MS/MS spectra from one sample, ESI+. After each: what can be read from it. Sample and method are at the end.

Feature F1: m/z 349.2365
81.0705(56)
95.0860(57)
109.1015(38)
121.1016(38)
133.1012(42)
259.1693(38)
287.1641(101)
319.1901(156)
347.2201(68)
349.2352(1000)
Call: Best ion formula, uncertain: C19H34NaO4+. This scan alone may not settle the call. Retention time: 638 s.
Peaks: m/z 349.2352 C19H34NaO4+ precursor | m/z 319.1901 C17H28NaO4+ | m/z 133.1012 C10H13+ | m/z 121.1016 C9H13+ | m/z 109.1015 C8H13+ | m/z 95.0860 C7H11+ | m/z 81.0705 C6H9+

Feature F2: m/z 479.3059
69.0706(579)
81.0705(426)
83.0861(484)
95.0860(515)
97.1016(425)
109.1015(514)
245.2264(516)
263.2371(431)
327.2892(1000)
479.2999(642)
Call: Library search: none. Formula candidates: C24H47O7S+, score 0.13. Small ions: 109.1015 C8H13+, 97.1016 C7H13+, 95.0860 C7H11+, 83.0861 C6H11+, 81.0705 C6H9+, 69.0706 C5H9+. Retention time: 639 s.

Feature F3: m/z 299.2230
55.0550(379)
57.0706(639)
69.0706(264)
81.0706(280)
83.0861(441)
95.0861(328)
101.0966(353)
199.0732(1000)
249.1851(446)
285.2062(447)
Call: Likely formula C17H30O4 ([M+H]+, ion C17H31O4+). Retention time: 630 s.
Peaks: m/z 285.2062 C16H29O4+ | m/z 249.1851 C16H25O2+ | m/z 101.0966 C6H13O+ | m/z 95.0861 C7H11+ | m/z 83.0861 C6H11+ | m/z 81.0706 C6H9+ | m/z 69.0706 C5H9+ | m/z 57.0706 C4H9+ | m/z 55.0550 C4H7+

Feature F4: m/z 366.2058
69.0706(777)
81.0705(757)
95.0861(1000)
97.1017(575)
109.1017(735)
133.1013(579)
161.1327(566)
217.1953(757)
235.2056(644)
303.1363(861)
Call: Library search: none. Formula: undetermined. Small ions: 161.1327 C12H17+, 133.1013 C10H13+, 109.1017 C8H13+, 97.1017 C7H13+, 95.0861 C7H11+, 81.0705 C6H9+, 69.0706 C5H9+. Retention time: 630 s.

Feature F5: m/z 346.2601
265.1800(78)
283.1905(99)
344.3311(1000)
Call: Likely formula C18H32O5 ([M+NH4]+, ion C18H36NO5+). Much of the strong signal is not assigned to this ion. Retention time: 634 s.

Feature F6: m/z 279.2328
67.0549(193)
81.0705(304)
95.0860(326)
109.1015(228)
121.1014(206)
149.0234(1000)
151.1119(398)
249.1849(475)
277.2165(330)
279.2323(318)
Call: The ion is C18H31O2+. Retention time: 638 s.
Peaks: m/z 279.2323 C18H31O2+ precursor | m/z 249.1849 C16H25O2+ | m/z 151.1119 C10H15O+ | m/z 121.1014 C9H13+ | m/z 109.1015 C8H13+ | m/z 95.0860 C7H11+ | m/z 81.0705 C6H9+ | m/z 67.0549 C5H7+

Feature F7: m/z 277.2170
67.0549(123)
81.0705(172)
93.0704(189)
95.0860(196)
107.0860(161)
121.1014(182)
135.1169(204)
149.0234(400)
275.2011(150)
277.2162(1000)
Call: The ion is C18H29O2+. Retention time: 636 s.
Peaks: m/z 277.2162 C18H29O2+ precursor | m/z 135.1169 C10H15+ | m/z 121.1014 C9H13+ | m/z 107.0860 C8H11+ | m/z 95.0860 C7H11+ | m/z 93.0704 C7H9+ | m/z 81.0705 C6H9+ | m/z 67.0549 C5H7+

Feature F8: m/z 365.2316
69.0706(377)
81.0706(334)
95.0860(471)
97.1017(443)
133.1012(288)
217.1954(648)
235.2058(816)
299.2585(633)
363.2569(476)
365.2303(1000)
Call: Likely formula C19H34O5 ([M+Na]+, ion C19H34NaO5+). Another ion of the same compound would help confirm this. Retention time: 629 s.
Peaks: m/z 365.2303 C19H34NaO5+ precursor | m/z 235.2058 C16H27O+ | m/z 217.1954 C16H25+ | m/z 133.1012 C10H13+ | m/z 97.1017 C7H13+ | m/z 95.0860 C7H11+ | m/z 81.0706 C6H9+ | m/z 69.0706 C5H9+

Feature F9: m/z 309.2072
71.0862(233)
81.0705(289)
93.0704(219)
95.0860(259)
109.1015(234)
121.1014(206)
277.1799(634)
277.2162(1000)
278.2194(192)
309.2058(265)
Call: The ion is C18H29O4+. Retention time: 638 s.
Peaks: m/z 309.2058 C18H29O4+ precursor | m/z 277.1799 C17H25O3+ | m/z 121.1014 C9H13+ | m/z 109.1015 C8H13+ | m/z 95.0860 C7H11+ | m/z 93.0704 C7H9+ | m/z 81.0705 C6H9+ | m/z 71.0862 C5H11+

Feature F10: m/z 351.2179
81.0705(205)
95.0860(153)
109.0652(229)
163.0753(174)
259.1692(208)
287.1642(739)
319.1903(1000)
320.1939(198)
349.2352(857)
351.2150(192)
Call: Likely formula C20H30O5 ([M+H]+, ion C20H31O5+). Retention time: 637 s.
Peaks: m/z 351.2150 C20H31O5+ precursor | m/z 319.1903 C19H27O4+ | m/z 287.1642 C18H23O3+ | m/z 259.1692 C17H23O2+ | m/z 163.0753 C10H11O2+ | m/z 109.0652 C7H9O+ | m/z 95.0860 C7H11+ | m/z 81.0705 C6H9+

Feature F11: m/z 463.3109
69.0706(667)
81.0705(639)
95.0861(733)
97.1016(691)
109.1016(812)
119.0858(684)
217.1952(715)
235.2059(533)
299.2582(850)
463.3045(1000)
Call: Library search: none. Formula candidates: C24H47O6S+, score 0.17. Small ions: 119.0858 C9H11+, 109.1016 C8H13+, 97.1016 C7H13+, 95.0861 C7H11+, 81.0705 C6H9+, 69.0706 C5H9+. Retention time: 634 s.

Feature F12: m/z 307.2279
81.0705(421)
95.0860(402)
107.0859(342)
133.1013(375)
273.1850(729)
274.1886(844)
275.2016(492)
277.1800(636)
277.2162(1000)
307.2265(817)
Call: Likely formula C19H30O3 ([M+H]+, ion C19H31O3+). Retention time: 638 s.
Peaks: m/z 307.2265 C19H31O3+ precursor | m/z 277.2162 C18H29O2+ | m/z 277.1800 C17H25O3+ | m/z 275.2016 C18H27O2+ | m/z 273.1850 C18H25O2+ | m/z 133.1013 C10H13+ | m/z 107.0859 C8H11+ | m/z 95.0860 C7H11+ | m/z 81.0705 C6H9+

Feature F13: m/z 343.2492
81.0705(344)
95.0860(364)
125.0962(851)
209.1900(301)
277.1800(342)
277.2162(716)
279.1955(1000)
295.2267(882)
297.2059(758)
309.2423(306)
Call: Best ion formula, uncertain: C19H35O5+. Another ion of the same compound would help confirm this. Retention time: 640 s.
Peaks: m/z 297.2059 C17H29O4+ | m/z 295.2267 C18H31O3+ | m/z 279.1955 C17H27O3+ | m/z 277.2162 C18H29O2+ | m/z 277.1800 C17H25O3+ | m/z 209.1900 C14H25O+ | m/z 125.0962 C8H13O+ | m/z 95.0860 C7H11+ | m/z 81.0705 C6H9+

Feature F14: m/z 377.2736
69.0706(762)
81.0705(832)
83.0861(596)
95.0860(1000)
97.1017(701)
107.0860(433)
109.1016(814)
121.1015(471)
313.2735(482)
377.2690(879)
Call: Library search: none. Formula candidates: C20H41O4S+, score 0.87. The first would be C20H40O4S as [M+H]+. If C20H41O4S+: assigned ions: 313.2735 C19H37O3+, 121.1015 C9H13+, 109.1016 C8H13+, 107.0860 C8H11+, 97.1017 C7H13+, 95.0860 C7H11+, 83.0861 C6H11+, 81.0705 C6H9+, 69.0706 C5H9+. Retention time: 640 s.

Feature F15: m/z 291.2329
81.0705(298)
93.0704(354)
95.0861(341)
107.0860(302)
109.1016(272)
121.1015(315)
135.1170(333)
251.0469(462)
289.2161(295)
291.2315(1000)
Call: The ion is C19H31O2+. Retention time: 634 s.
Peaks: m/z 291.2315 C19H31O2+ precursor | m/z 135.1170 C10H15+ | m/z 121.1015 C9H13+ | m/z 109.1016 C8H13+ | m/z 107.0860 C8H11+ | m/z 95.0861 C7H11+ | m/z 93.0704 C7H9+ | m/z 81.0705 C6H9+

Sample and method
Listed for the study as a whole: Synechococcus, environmental samples
Instrument: Q Exactive HF-X
Preparation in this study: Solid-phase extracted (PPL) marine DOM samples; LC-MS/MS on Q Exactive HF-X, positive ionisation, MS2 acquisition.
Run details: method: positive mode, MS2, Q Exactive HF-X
Study: DOM Interlab-LCMS 2021 - lab 18
